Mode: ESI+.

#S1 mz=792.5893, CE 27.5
strong (>30%): 184.074 [C5H15NO4P+]
weak (<5%): 86.097
Interpretation: Probably PC O-38:6, C46H82NO7P, as [M+H]+. It comes off at 8.7 min.

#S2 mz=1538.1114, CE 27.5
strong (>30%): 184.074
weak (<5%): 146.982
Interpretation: [2M+Na]+ of PC 34:2, C42H80NO8P. Another ion of the same compound would help confirm this. It comes off at 8.7 min.

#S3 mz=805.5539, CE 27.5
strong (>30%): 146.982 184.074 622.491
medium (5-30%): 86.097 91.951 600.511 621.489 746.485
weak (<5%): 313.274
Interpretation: Probably PC 38:7, C46H78NO8P, as [M+H]+. The selected precursor is its M+1 isotope peak. It comes off at 8.7 min.

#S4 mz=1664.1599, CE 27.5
strong (>30%): 184.074 [C5H15NO4P+]
medium (5-30%): 146.982 645.493
weak (<5%): 125.000 313.629 454.471 507.522 621.486 672.504 680.985 701.563 795.487 1093.311 1134.622 1326.960
Interpretation: [2M+H]+ of PC 40:7, C48H82NO8P. Another ion of the same compound would help confirm this. It comes off at 8.7 min.

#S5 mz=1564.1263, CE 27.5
strong (>30%): 184.074 [C5H15NO4P+]
weak (<5%): 125.000
Interpretation: Probably PC 36:4, C44H80NO8P, as [2M+H]+. Another ion of the same compound would help confirm this. It comes off at 8.7 min.

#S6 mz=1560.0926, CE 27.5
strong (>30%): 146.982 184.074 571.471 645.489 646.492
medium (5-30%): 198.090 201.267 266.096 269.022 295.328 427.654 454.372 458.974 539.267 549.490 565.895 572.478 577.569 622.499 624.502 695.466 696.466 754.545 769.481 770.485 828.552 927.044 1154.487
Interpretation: Best ion formula, uncertain: C88H157N2O16P2+. Another ion of the same compound would help confirm this. Much of the strong signal is not assigned to this ion. It comes off at 8.7 min.

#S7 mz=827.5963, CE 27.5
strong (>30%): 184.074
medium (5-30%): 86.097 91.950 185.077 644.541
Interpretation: Tentatively the lipid PC 38:4;O (C46H84NO9P, [M+H]+). The selected precursor is its M+1 isotope peak. It comes off at 8.7 min.

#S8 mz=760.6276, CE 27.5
strong (>30%): 184.074 [C5H15NO4P+]
medium (5-30%): 86.097 [C5H12N+] 185.077 186.078 577.565
weak (<5%): 701.558
Interpretation: Probably PC O-35:1, C43H86NO7P, as [M+H]+. A better scan would help confirm this. The spectrum may be mixed. It comes off at 8.8 min.

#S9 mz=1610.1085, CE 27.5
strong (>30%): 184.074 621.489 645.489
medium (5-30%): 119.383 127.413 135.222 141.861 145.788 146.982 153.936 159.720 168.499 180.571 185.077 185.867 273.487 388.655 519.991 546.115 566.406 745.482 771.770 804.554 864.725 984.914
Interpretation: Best ion formula, uncertain: C90H160N2NaO16P2+. Another ion of the same compound would help confirm this. Much of the strong signal is not assigned to this ion. It comes off at 8.8 min.

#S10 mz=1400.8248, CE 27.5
strong (>30%): 126.056 [C6H8NO2+] 186.077 [C8H12NO4+] 204.087 [C8H14NO5+] 264.269 [C18H34N+]
medium (5-30%): 104.975 144.066 [C6H10NO3+] 172.168 197.046 [C9H9O5+]
Interpretation: [M+H]+ of C67H121N3O27; a weak lead is CCCCCCCCCCCCCC=CC(O)C(COC1OC(CO)C(OC2OC(CO)C(OC3OC(CO)C(O)C(O)C3NC(C)=O)C(OC3(C(=O)O)CC(O)C(NC(=O)CO)C(C(O)C(O)CO)O3)C2O)C(O)C1O)NC(=O)CCCCCCCCCCCCCCCCC or something close to it. Likely class: Sphingolipids. It comes off at 8.8 min.
Structure candidates for C67H121N3O27 [M+H]+, most likely first: CCCCCCCCCCCCCC=CC(O)C(COC1OC(CO)C(OC2OC(CO)C(OC3OC(CO)C(O)C(O)C3NC(C)=O)C(OC3(C(=O)O)CC(O)C(NC(=O)CO)C(C(O)C(O)CO)O3)C2O)C(O)C1O)NC(=O)CCCCCCCCCCCCCCCCC (0.35); GM2 t18:0/18:1, CCCCCCCCCCCC=CCCCCC(=O)NC(COC1OC(CO)C(OC2OC(CO)C(OC3OC(CO)C(O)C(O)C3NC(C)=O)C(OC3(C(=O)O)CC(O)C(NC(C)=O)C(C(O)C(O)CO)O3)C2O)C(O)C1O)C(O)C(O)CCCCCCCCCCCCCC (0.21); none of these (0.44)

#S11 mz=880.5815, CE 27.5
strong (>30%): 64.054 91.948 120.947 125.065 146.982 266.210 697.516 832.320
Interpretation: The ion is C50H84NNaO8P+. Another ion of the same compound would help confirm this. It comes off at 8.8 min.

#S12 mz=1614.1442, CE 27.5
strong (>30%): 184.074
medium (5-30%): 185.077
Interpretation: Best ion formula, uncertain: C90H164N2NaO16P2+. It comes off at 8.8 min.

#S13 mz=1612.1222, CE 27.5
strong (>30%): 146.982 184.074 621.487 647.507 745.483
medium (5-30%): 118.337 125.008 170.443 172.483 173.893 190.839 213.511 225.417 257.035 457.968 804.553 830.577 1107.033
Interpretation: Best ion formula, uncertain: C92H161N2O16P2+. Another ion of the same compound would help confirm this. Much of the strong signal is not assigned to this ion. It comes off at 8.8 min.

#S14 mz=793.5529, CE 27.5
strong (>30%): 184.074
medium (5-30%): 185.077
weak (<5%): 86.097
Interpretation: Best ion formula, uncertain: C45H79NO8P+. The spectrum may be mixed. It comes off at 8.9 min.

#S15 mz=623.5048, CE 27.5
strong (>30%): 57.070 [C4H9+] 67.055 [C5H7+] 69.070 [C5H9+] 71.086 [C5H11+] 79.055 [C6H7+] 81.070 [C6H9+] 83.086 [C6H11+] 85.101 [C6H13+] 91.055 [C7H7+] 91.949 91.955 93.070 [C7H9+] 95.086 [C7H11+] 105.070 [C8H9+] 107.086 [C8H11+] 109.102 [C8H13+] 119.086 [C9H11+] 131.086 [C10H11+] 623.502 [precursor]
medium (5-30%): 55.055 [C4H7+] 97.102 [C7H13+] 117.070 [C9H9+] 123.117 [C9H15+] 129.070 [C10H9+] 133.101 [C10H13+] 143.086 [C11H11+] 145.102 [C11H13+] 159.117 [C12H15+]
Interpretation: Best ion formula, uncertain: C41H67O4+. It comes off at 8.9 min.

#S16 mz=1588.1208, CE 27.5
strong (>30%): 184.074 [C5H15NO4P+]
medium (5-30%): 146.982 621.487 622.491 623.497 745.484 746.486 804.556
weak (<5%): 198.090 647.498 805.555 806.566
Interpretation: Best ion formula, uncertain: C90H161N2O16P2+. Another ion of the same compound would help confirm this. It comes off at 9.0 min.

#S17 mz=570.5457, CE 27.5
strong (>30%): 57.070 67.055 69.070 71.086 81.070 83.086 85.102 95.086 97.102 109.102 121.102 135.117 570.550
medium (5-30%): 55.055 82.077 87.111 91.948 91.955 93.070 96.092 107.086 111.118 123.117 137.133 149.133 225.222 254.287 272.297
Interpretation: Tentative formulas, best first: C35H72NO4+ 0.87. If C35H72NO4+: assigned ions: 272.297 C17H38NO+, 254.287 C17H36N+, 225.222 C15H29O+, 149.133 C11H17+, 137.133 C10H17+, 135.117 C10H15+, 123.117 C9H15+, 121.102 C9H13+, 111.118 C8H15+, 109.102 C8H13+, 107.086 C8H11+, 97.102 C7H13+, 95.086 C7H11+, 93.070 C7H9+, 85.102 C6H13+, 83.086 C6H11+, 81.070 C6H9+, 71.086 C5H11+, 69.070 C5H9+, 67.055 C5H7+, 57.070 C4H9+, 55.055 C4H7+. It comes off at 9.0 min.

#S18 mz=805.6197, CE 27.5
strong (>30%): 184.074
weak (<5%): 86.097 [C5H12N+] 91.952
Interpretation: Best ion formula, uncertain: C45H87N2NaO6P+. The call may need more than this one scan. It comes off at 9.1 min.

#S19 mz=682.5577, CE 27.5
strong (>30%): 264.269 [C18H34N+]
medium (5-30%): 252.269 [C17H34N+] 282.280 [C18H36NO+]
weak (<5%): 91.948 91.955 504.515
Interpretation: Probably HexCer 34:1;O2, C40H77NO8, as [M+H-H2O]+. It comes off at 9.1 min.

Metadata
Organism or sample type: Mus musculus
MS platform: Thermo Q Exactive Orbitrap
This injection: treatment: vehicle; material: blood plasma; medium: high-fat diet; sample source: Plasma
Project: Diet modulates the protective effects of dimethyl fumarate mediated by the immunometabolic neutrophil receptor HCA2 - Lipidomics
